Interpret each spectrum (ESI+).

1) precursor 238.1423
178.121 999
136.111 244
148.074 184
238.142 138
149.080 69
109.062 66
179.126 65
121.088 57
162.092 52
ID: Neutral losses: C2H4O2 to 178.121. Assigned ions: 178.121 C11H16NO+, 136.111 C9H14N+. Ion C13H20NO3+, likely [M+H]+ of C13H19NO3; structure open. Estimated probability 0.84. RT 5.4 min.

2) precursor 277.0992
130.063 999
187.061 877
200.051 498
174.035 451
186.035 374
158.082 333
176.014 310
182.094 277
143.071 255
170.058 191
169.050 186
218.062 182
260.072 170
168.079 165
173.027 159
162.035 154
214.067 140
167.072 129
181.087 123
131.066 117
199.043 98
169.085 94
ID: Neutral losses: NH3 to 260.072, C3H9NO2 to 186.035. Tentative composition C14H17N2O2S+. Another ion of the same compound would help confirm this. Estimated probability 0.82. RT 3.8 min.

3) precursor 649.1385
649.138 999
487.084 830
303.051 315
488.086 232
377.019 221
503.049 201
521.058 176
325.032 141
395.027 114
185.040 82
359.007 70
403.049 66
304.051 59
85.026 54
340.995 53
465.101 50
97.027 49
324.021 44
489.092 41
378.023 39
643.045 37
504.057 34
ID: Neutral losses: C6H10O5 to 487.084, C12H20O10 to 325.032. Main product ions: 403.049 C15H15O13+, 377.019 C9H13O16+, 303.051 C8H15O12+, 185.040 C6H10NaO5+, 97.027 C5H5O2+. Tentatively q-Gal-glu, O=c1c(OC2OC(CO)C(O)C(O)C2O)c(-c2ccc(O)c(O)c2)oc2cc(OC3OC(CO)C(O)C(O)C3O)cc(O)c12 or a related isomer (C27H30O17, [M+Na]+). Estimated probability 0.52. RT 3.5 min.
Candidates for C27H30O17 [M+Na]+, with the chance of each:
q-Gal-glu, O=c1c(OC2OC(CO)C(O)C(O)C2O)c(-c2ccc(O)c(O)c2)oc2cc(OC3OC(CO)C(O)C(O)C3O)cc(O)c12 (10%)
not listed (90%)

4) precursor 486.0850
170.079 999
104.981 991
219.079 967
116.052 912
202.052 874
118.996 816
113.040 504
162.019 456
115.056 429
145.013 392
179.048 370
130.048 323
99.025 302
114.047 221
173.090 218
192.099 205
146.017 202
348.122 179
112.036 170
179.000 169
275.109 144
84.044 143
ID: Reads as inorganic or metal-containing ion. This scan alone may not settle the call. Estimated probability 0.77. RT 4.9 min.

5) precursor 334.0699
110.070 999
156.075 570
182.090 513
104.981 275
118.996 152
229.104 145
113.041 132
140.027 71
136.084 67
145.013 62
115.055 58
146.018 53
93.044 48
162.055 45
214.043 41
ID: Candidate ion formulas, none certain: C11H16N3O7S+ (92% of fragment height). RT 3.8 min.

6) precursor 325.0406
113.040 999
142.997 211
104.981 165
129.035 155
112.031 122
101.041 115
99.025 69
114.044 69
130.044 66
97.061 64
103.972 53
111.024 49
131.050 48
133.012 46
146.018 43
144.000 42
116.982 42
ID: Candidate ion formulas, none certain: C12H13N4O3S2+ (100% of fragment height); C11H17O7S2+ (95% of fragment height). RT 5.4 min.

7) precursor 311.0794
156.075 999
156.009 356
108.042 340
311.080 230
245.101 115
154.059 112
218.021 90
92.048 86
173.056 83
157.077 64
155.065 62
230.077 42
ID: Assigned ions: 156.075 C6H10N3O2+, 156.009 C6H6NO2S+. [M+H]+ of C12H14N4O4S, probably Sulfadimethoxine, COc1cc(NS(=O)(=O)c2ccc(N)cc2)nc(OC)n1. Estimated probability 0.79. RT 4.4 min.
Candidates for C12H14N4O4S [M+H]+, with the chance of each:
Sulfadimethoxine, COc1cc(NS(=O)(=O)c2ccc(N)cc2)nc(OC)n1 (79%)
sulphamoprine, COc1cc(OC)nc(NS(=O)(=O)c2ccc(N)cc2)n1 (9%)
Sulfadoxine, COc1ncnc(NS(=O)(=O)c2ccc(N)cc2)c1OC (5%)
not listed (7%)

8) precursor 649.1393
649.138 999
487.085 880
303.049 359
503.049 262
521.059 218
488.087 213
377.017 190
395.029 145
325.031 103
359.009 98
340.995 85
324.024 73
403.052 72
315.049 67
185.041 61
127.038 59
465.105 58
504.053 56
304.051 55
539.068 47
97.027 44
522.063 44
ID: Neutral losses: C6H10O5 to 487.085, C12H20O10 to 325.031. Fragments: 359.009 C9H11O15+, 303.049 C15H11O7+, 127.038 C6H7O3+. Ion formula C27H30NaO17+; adduct and structure open. Estimated probability 0.99. RT 3.6 min.

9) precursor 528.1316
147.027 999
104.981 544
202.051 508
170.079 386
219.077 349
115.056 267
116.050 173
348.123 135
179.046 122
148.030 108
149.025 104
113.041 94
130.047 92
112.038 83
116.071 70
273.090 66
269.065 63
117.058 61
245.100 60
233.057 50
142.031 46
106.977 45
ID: By mass alone: 116.071 C5H10NO2+. Candidate ion formulas, none certain: C26H26NO9S+ (100% of fragment height). RT 5.3 min.

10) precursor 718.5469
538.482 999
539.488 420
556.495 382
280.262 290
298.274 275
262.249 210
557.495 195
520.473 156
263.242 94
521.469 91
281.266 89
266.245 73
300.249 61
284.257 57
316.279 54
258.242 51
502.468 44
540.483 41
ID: Neutral losses: C6H10O5 to 556.495, C6H12O6 to 538.482. Fragments: 538.482 C33H64NO4+, 280.262 C18H34NO+. A weak lead: HexCer 33:1;O4, C39H75NO10, [M+H]+. Estimated probability 0.62. RT 9.3 min.

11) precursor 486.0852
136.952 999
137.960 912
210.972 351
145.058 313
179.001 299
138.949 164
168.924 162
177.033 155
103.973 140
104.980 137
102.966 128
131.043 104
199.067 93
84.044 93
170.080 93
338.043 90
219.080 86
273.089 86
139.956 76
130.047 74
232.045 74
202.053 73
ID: Reads as inorganic or metal-containing ion. Estimated probability 0.80. RT 4.8 min.

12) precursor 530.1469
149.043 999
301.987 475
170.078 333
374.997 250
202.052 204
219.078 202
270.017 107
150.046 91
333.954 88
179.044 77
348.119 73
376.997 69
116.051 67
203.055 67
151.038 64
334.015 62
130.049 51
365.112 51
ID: Reads as siloxane background ion. Estimated probability 0.95. RT 5.4 min.

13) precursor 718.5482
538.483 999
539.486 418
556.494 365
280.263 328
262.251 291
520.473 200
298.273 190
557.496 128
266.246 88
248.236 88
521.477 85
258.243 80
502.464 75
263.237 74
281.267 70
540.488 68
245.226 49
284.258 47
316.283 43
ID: Neutral losses: C6H10O5 to 556.494, C6H12O6 to 538.483. Assigned ions: 556.494 C33H66NO5+, 538.483 C33H64NO4+, 280.263 C18H34NO+, 262.251 C18H32N+. A weak lead: HexCer 33:1;O4, C39H75NO10, [M+H]+. Estimated probability 0.62. RT 9.3 min.

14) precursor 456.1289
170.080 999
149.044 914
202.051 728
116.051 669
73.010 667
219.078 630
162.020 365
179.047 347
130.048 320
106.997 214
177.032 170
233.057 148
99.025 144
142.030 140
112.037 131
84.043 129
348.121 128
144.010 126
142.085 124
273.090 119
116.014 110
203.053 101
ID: Peaks explained: 202.051 C8H12NO3S+, 170.080 C8H12NO3+, 162.020 C5H8NO3S+, 130.048 C5H8NO3+, 116.051 C5H10NS+, 73.010 C3H5S+. Tentative composition C16H30N3O6S3+. Estimated probability 0.69. RT 4.6 min.

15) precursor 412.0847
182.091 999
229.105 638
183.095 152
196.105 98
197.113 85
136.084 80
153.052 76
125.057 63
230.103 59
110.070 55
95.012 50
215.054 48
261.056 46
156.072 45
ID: Unassigned. RT 4.5 min.

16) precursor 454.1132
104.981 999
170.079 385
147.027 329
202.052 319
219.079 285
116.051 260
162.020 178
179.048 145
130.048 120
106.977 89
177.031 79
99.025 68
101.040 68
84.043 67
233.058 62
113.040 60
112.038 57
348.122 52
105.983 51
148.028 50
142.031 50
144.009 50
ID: Candidate ion formulas, none certain: C18H25NNaO9S+ (100% of fragment height); C24H24NO4S2+ (97% of fragment height). RT 4.5 min.

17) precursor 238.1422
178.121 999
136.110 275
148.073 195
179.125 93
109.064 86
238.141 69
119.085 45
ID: Neutral losses: C2H4O2 to 178.121. Main product ions: 178.121 C11H16NO+, 148.073 C9H10NO+, 136.110 C9H14N+, 109.064 C7H9O+. Ion C13H20NO3+, likely [M+H]+ of C13H19NO3; structure open. Estimated probability 0.85. RT 5.5 min.

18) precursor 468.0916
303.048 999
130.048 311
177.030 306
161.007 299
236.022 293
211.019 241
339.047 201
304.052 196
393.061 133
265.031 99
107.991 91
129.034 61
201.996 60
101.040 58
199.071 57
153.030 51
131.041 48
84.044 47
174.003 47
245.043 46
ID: Neutral losses: C5H7NO3 to 339.047. Candidate ion formulas, none certain: C15H22N3O12S+ (97% of fragment height). RT 3.8 min.

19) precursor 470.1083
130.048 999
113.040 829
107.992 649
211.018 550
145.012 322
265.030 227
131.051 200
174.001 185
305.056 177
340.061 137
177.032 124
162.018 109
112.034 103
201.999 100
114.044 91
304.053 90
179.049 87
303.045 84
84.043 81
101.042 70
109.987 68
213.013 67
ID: Candidate ion formulas, none certain: C20H24NO10S+ (100% of fragment height). RT 3.5 min.

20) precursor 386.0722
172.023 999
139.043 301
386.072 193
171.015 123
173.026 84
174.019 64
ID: Candidate ion formulas, none certain: C16H20NO6S2+ (97% of fragment height). RT 3.5 min.

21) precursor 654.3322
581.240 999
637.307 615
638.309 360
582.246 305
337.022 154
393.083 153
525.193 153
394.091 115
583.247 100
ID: Candidate ion formulas, none certain: C35H48N3O9+ (100% of fragment height); C36H46F2N3O6+ (100% of fragment height). RT 8.8 min.

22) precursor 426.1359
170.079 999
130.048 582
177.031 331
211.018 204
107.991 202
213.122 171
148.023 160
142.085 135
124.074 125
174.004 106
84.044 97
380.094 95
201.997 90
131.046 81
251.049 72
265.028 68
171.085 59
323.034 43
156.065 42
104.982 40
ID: Candidate ion formulas, none certain: C17H25NNaO10+ (96% of fragment height). RT 3.7 min.

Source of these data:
Source given for the study: food metagenome
MS platform: maXis
Preparation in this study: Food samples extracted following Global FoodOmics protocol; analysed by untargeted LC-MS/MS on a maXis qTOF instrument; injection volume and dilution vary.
Method: dilution 1x
Dataset: GFOP - subsets - Qemistree
